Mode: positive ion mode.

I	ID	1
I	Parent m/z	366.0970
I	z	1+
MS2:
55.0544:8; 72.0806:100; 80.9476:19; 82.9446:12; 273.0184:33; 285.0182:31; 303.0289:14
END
By mass alone: 72.0806 C4H10N+, 55.0544 C4H7+. Candidate ion formulas, none certain: C15H21NNaO6S+ 0.11. Retention time: 67 s.

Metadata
Species: Alternaria
Acquired on: Q Exactive
Sample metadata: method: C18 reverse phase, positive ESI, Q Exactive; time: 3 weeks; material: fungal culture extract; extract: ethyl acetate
Study: Chemical and Genetic Fungal Diversity
Tags: LCMS, ALTERNARIA
Accession: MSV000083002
